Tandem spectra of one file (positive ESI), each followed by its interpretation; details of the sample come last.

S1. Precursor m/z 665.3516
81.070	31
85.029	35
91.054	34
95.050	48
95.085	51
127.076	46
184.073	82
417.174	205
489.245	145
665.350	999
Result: By mass alone: 127.076 C7H11O2+, 95.085 C7H11+, 95.050 C6H7O+, 91.054 C7H7+, 85.029 C4H5O2+, 81.070 C6H9+. Elutes at 10.1 min.

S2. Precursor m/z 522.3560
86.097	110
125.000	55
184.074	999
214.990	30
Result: By mass alone: 86.097 C5H12N+. Elutes at 10.3 min.

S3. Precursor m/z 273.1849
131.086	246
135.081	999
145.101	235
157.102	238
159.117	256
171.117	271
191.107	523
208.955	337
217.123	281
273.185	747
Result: By mass alone: 171.117 C13H15+, 159.117 C12H15+, 157.102 C12H13+, 145.101 C11H13+, 135.081 C9H11O+, 131.086 C10H11+. Elutes at 9.8 min.

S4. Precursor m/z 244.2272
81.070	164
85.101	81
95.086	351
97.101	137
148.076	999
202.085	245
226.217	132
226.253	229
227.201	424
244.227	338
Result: By mass alone: 97.101 C7H13+, 85.101 C6H13+. Elutes at 9.8 min.

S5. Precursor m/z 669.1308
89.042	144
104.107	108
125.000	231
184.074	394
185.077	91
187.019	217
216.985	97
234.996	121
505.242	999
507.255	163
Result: By mass alone: 104.107 C5H14NO+. Elutes at 9.7 min.

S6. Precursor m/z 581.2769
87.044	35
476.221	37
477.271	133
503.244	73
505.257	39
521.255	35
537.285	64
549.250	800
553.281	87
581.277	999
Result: No annotation. Elutes at 11.4 min.

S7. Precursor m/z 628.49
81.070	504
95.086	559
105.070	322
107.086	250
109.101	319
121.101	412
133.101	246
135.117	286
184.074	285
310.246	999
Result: By mass alone: 135.117 C10H15+, 133.101 C10H13+, 121.101 C9H13+, 109.101 C8H13+, 107.086 C8H11+, 105.070 C8H9+, 95.086 C7H11+, 81.070 C6H9+. Elutes at 9.4 min.

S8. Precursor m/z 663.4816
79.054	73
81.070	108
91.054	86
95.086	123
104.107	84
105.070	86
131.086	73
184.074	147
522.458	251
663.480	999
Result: By mass alone: 131.086 C10H11+, 105.070 C8H9+, 104.107 C5H14NO+, 95.086 C7H11+, 91.054 C7H7+, 81.070 C6H9+, 79.054 C6H7+. Elutes at 9.9 min.

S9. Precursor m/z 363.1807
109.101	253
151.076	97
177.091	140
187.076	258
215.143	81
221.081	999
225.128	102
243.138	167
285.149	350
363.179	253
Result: By mass alone: 109.101 C8H13+. Elutes at 9.7 min.

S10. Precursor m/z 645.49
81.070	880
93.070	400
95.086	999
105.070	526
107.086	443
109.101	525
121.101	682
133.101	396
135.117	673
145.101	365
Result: By mass alone: 145.101 C11H13+, 135.117 C10H15+, 133.101 C10H13+, 121.101 C9H13+, 109.101 C8H13+, 107.086 C8H11+, 105.070 C8H9+, 95.086 C7H11+, 93.070 C7H9+, 81.070 C6H9+. Elutes at 8.6 min.

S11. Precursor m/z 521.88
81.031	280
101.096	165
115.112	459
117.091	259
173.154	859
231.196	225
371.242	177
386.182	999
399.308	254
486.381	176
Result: By mass alone: 115.112 C7H15O+, 101.096 C6H13O+. Elutes at 12.2 min.

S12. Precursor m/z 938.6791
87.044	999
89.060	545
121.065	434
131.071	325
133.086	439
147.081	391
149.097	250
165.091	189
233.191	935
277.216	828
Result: By mass alone: 149.097 C10H13O+, 133.086 C6H13O3+, 131.071 C6H11O3+, 121.065 C8H9O+, 89.060 C4H9O2+, 87.044 C4H7O2+. Elutes at 11.3 min.

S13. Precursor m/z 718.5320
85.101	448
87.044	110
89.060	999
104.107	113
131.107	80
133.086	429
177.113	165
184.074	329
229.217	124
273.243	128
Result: By mass alone: 133.086 C6H13O3+, 131.107 C7H15O2+, 104.107 C5H14NO+, 89.060 C4H9O2+, 87.044 C4H7O2+, 85.101 C6H13+. Elutes at 10.4 min.

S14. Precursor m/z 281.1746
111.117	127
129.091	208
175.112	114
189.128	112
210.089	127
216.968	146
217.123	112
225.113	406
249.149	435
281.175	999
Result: By mass alone: 129.091 C7H13O2+, 111.117 C8H15+. Elutes at 9.5 min.

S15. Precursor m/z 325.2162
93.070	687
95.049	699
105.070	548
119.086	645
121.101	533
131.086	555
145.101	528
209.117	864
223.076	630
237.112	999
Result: By mass alone: 145.101 C11H13+, 131.086 C10H11+, 121.101 C9H13+, 119.086 C9H11+, 105.070 C8H9+, 95.049 C6H7O+, 93.070 C7H9+. Elutes at 10.2 min.

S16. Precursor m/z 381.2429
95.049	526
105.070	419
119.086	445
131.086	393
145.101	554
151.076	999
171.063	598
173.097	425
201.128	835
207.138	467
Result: By mass alone: 145.101 C11H13+, 131.086 C10H11+, 119.086 C9H11+, 105.070 C8H9+, 95.049 C6H7O+. Elutes at 9.7 min.

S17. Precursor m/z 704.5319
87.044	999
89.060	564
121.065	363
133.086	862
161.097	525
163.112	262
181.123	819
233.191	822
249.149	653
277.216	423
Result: By mass alone: 163.112 C11H15O+, 133.086 C6H13O3+, 121.065 C8H9O+, 89.060 C4H9O2+, 87.044 C4H7O2+. Elutes at 11.3 min.

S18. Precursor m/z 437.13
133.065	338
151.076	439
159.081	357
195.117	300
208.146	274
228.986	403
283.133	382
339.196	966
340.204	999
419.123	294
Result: No confident match or formula. Elutes at 9.6 min.

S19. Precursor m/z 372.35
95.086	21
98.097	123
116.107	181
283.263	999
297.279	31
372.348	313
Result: By mass alone: 116.107 C6H14NO+, 98.097 C6H12N+. Elutes at 10.5 min.

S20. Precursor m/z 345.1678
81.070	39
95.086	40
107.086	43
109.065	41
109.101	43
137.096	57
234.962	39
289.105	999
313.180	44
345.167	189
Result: By mass alone: 137.096 C9H13O+. Elutes at 10.3 min.

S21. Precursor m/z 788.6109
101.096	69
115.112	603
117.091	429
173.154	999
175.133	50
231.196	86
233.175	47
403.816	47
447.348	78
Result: By mass alone: 173.154 C10H21O2+, 117.091 C6H13O2+, 115.112 C7H15O+, 101.096 C6H13O+. Elutes at 11.3 min.

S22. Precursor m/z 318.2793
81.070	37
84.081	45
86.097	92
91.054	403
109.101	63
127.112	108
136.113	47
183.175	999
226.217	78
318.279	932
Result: By mass alone: 127.112 C8H15O+, 109.101 C8H13+, 91.054 C7H7+, 86.097 C5H12N+. Elutes at 8.9 min.

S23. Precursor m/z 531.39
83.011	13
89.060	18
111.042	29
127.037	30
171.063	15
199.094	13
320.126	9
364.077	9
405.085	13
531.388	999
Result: By mass alone: 89.060 C4H9O2+. Elutes at 11.0 min.

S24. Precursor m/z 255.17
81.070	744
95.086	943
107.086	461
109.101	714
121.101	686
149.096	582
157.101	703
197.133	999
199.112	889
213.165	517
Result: By mass alone: 149.096 C10H13O+, 121.101 C9H13+, 109.101 C8H13+, 107.086 C8H11+, 95.086 C7H11+, 81.070 C6H9+. Elutes at 10.5 min.

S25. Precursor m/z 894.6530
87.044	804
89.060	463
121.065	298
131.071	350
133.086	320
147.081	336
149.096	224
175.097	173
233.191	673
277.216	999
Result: By mass alone: 149.096 C10H13O+, 133.086 C6H13O3+, 131.071 C6H11O3+, 121.065 C8H9O+, 89.060 C4H9O2+, 87.044 C4H7O2+. Elutes at 11.3 min.

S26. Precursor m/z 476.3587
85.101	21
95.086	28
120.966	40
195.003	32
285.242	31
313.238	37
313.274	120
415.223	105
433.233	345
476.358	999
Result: By mass alone: 95.086 C7H11+, 85.101 C6H13+. Elutes at 10.2 min.

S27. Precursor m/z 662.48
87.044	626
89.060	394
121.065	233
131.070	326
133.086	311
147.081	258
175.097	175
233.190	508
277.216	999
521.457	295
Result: By mass alone: 133.086 C6H13O3+, 131.070 C6H11O3+, 121.065 C8H9O+, 89.060 C4H9O2+, 87.044 C4H7O2+. Elutes at 10.8 min.

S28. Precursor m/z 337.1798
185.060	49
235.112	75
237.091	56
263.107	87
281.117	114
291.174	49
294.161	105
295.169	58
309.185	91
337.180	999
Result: No confident match or formula. Elutes at 9.7 min.

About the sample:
Organism listed for the study: Pseudonitzschia
Acquired on: Q-Exactive
Material: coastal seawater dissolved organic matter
Extract: unfiltered
Setting: coastal seawater site
Project: Pseudonitzschia Metabolomes
MassIVE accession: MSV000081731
